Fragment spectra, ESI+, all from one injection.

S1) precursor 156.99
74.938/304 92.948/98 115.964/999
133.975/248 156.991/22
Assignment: Reads as inorganic or metal-containing ion. RT = 431 s

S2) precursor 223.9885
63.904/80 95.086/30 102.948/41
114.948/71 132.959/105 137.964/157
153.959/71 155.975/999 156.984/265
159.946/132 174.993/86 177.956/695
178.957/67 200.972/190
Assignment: Reads as inorganic or metal-containing ion. RT = 431 s

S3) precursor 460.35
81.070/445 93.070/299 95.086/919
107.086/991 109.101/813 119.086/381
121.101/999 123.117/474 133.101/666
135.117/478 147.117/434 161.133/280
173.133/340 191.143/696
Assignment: Likely formula C29H46O4 ([M+H]+, ion C29H47O4+). Likely class: Prenol lipids. The selected precursor is its M+1 isotope peak. RT = 431 s

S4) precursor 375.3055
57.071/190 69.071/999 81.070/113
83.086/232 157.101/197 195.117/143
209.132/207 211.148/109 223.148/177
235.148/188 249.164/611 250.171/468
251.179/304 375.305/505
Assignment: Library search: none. No confident formula. Fragments with one fitting formula: 157.101 C12H13+, 83.086 C6H11+, 81.070 C6H9+, 69.071 C5H9+. RT = 432 s

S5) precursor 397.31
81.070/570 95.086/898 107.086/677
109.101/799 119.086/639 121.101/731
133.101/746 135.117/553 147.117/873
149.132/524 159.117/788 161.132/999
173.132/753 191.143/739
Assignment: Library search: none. No confident formula. Fragments with one fitting formula: 173.132 C13H17+, 161.132 C12H17+, 149.132 C11H17+, 119.086 C9H11+, 109.101 C8H13+, 107.086 C8H11+, 95.086 C7H11+, 81.070 C6H9+. RT = 433 s

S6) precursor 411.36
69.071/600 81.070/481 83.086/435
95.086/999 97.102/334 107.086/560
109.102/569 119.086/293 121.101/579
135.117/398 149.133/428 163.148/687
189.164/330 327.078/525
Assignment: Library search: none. No confident formula. Fragments with one fitting formula: 163.148 C12H19+, 149.133 C11H17+, 119.086 C9H11+, 109.102 C8H13+, 107.086 C8H11+, 97.102 C7H13+, 95.086 C7H11+, 83.086 C6H11+, 81.070 C6H9+, 69.071 C5H9+. RT = 434 s

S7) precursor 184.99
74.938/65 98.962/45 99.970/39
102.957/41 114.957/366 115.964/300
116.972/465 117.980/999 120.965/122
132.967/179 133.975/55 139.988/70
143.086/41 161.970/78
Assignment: Reads as inorganic or metal-containing ion. RT = 434 s

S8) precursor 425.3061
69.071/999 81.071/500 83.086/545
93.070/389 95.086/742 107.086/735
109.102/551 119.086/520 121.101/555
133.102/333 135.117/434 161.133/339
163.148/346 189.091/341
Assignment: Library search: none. No confident formula. Fragments with one fitting formula: 163.148 C12H19+, 161.133 C12H17+, 119.086 C9H11+, 109.102 C8H13+, 107.086 C8H11+, 95.086 C7H11+, 93.070 C7H9+, 83.086 C6H11+, 81.071 C6H9+. RT = 434 s

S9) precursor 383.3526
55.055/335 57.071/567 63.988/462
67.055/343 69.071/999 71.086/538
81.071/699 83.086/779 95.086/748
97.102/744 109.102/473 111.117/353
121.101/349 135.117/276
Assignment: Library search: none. No confident formula. Fragments with one fitting formula: 111.117 C8H15+, 109.102 C8H13+, 97.102 C7H13+, 95.086 C7H11+, 83.086 C6H11+, 81.071 C6H9+, 71.086 C5H11+, 69.071 C5H9+. RT = 435 s

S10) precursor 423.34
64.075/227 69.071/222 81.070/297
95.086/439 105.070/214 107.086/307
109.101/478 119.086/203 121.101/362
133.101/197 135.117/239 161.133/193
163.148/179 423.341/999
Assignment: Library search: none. No confident formula. Fragments with one fitting formula: 163.148 C12H19+, 161.133 C12H17+, 119.086 C9H11+, 109.101 C8H13+, 107.086 C8H11+, 105.070 C8H9+, 95.086 C7H11+, 81.070 C6H9+. RT = 435 s

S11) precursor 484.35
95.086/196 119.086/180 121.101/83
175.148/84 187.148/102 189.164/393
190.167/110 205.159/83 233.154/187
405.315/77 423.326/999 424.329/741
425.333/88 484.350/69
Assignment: The ion is C31H47O4+. Likely class: Prenol lipids. The selected precursor is its M+1 isotope peak. RT = 435 s

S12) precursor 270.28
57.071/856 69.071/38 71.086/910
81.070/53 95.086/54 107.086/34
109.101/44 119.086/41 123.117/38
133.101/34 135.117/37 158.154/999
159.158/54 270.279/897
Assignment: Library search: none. No confident formula. Fragments with one fitting formula: 158.154 C9H20NO+, 71.086 C5H11+. RT = 436 s

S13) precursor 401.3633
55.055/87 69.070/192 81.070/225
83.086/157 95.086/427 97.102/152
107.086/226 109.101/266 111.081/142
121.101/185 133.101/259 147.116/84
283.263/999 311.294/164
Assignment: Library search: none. No confident formula. Fragments with one fitting formula: 111.081 C7H11O+, 109.101 C8H13+, 107.086 C8H11+, 97.102 C7H13+, 95.086 C7H11+, 83.086 C6H11+, 81.070 C6H9+, 69.070 C5H9+. RT = 436 s

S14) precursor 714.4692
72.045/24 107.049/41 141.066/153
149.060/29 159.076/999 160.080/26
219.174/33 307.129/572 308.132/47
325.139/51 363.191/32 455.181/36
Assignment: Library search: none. No confident formula. Fragments with one fitting formula: 159.076 C6H11N2O3+, 141.066 C6H9N2O2+. RT = 437 s

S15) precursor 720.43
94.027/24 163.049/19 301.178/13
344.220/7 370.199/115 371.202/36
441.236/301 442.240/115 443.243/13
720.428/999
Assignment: [M+Na]+ of C40H60N2O8; a weak lead is Antioxidant 697, CC(C)(C)c1cc(CCC(=O)OCCNC(=O)C(=O)NCCOC(=O)CCc2cc(C(C)(C)C)c(O)c(C(C)(C)C)c2)cc(C(C)(C)C)c1O or something close to it. The selected precursor is its M+1 isotope peak. RT = 437 s

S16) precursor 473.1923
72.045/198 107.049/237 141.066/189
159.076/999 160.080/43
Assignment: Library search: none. No confident formula. Fragments with one fitting formula: 159.076 C6H11N2O3+, 141.066 C6H9N2O2+, 107.049 C7H7O+, 72.045 C3H6NO+. RT = 438 s

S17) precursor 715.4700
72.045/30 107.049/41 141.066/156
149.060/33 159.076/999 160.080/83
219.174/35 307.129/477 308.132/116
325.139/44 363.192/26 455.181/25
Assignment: [M+NH4]+ of C40H60N2O8, probably Antioxidant 697, CC(C)(C)c1cc(CCC(=O)OCCNC(=O)C(=O)NCCOC(=O)CCc2cc(C(C)(C)C)c(O)c(C(C)(C)C)c2)cc(C(C)(C)C)c1O. The selected precursor is its M+1 isotope peak. RT = 438 s

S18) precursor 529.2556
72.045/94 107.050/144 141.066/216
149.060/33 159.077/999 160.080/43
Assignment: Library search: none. No confident formula. Fragments with one fitting formula: 159.077 C6H11N2O3+, 141.066 C6H9N2O2+, 107.050 C7H7O+, 72.045 C3H6NO+. RT = 438 s

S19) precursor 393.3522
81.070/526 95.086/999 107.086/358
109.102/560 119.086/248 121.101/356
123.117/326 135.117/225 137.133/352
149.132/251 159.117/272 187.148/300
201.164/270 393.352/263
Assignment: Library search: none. No confident formula. Fragments with one fitting formula: 149.132 C11H17+, 137.133 C10H17+, 119.086 C9H11+, 109.102 C8H13+, 107.086 C8H11+, 95.086 C7H11+, 81.070 C6H9+. RT = 439 s

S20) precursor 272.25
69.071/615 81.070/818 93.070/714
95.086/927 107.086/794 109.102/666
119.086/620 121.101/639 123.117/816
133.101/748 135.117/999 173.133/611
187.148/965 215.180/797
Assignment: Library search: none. No confident formula. Fragments with one fitting formula: 69.071 C5H9+. RT = 439 s

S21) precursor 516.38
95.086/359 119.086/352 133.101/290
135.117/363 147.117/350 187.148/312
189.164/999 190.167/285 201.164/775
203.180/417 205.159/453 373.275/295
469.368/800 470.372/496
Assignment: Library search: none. No confident formula. Fragments with one fitting formula: 119.086 C9H11+, 95.086 C7H11+. RT = 439 s

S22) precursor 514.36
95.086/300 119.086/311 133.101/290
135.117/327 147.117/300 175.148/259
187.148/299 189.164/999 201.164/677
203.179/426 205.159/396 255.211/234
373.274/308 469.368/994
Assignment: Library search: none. No confident formula. Fragments with one fitting formula: 119.086 C9H11+, 95.086 C7H11+. RT = 440 s

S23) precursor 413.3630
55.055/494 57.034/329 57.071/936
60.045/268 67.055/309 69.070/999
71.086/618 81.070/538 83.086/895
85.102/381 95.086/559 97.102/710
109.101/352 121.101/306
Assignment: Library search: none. No confident formula. Fragments with one fitting formula: 109.101 C8H13+, 97.102 C7H13+, 95.086 C7H11+, 85.102 C6H13+, 83.086 C6H11+, 81.070 C6H9+, 71.086 C5H11+, 69.070 C5H9+, 67.055 C5H7+. RT = 440 s

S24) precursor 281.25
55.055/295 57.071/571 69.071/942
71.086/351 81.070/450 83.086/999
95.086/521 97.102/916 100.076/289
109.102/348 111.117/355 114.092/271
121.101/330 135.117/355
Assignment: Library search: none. No confident formula. Fragments with one fitting formula: 83.086 C6H11+, 81.070 C6H9+, 71.086 C5H11+, 69.071 C5H9+. RT = 442 s

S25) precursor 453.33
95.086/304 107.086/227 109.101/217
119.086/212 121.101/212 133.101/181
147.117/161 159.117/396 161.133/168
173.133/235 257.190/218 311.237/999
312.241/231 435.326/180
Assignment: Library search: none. No confident formula. Fragments with one fitting formula: 173.133 C13H17+, 161.133 C12H17+, 119.086 C9H11+, 109.101 C8H13+, 107.086 C8H11+, 95.086 C7H11+. RT = 442 s

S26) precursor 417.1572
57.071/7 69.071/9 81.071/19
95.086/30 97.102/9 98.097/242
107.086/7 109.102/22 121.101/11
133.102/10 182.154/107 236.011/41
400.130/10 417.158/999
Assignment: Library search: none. No confident formula. Fragments with one fitting formula: 109.102 C8H13+, 98.097 C6H12N+, 95.086 C7H11+. RT = 443 s

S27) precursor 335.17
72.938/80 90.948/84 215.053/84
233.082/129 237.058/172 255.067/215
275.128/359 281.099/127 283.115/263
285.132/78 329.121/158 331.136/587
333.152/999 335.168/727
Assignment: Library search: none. No confident formula. RT = 443 s

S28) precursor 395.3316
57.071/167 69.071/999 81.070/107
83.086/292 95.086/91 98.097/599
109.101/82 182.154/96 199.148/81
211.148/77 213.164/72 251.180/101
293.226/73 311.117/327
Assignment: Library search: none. No confident formula. Fragments with one fitting formula: 109.101 C8H13+, 98.097 C6H12N+, 95.086 C7H11+, 83.086 C6H11+, 81.070 C6H9+, 69.071 C5H9+. RT = 443 s

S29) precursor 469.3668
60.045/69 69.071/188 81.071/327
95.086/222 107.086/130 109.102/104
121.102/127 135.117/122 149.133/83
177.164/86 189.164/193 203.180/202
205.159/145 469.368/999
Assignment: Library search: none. No confident formula. Fragments with one fitting formula: 149.133 C11H17+, 107.086 C8H11+, 95.086 C7H11+. RT = 443 s

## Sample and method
Organism or sample type: Euphorbiaceae
Instrument: Q-Exactive Plus
Preparation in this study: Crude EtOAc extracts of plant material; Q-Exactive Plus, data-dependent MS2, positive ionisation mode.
Material: plant crude extract
Method: Q-Exactive Plus, ddMS2, positive mode
Setting: New Caledonia
Extract: ethyl acetate
Data set: New Caledonian Euphorbiaceae part1
Keywords: euphorbiaceae, new-caledonia
Repository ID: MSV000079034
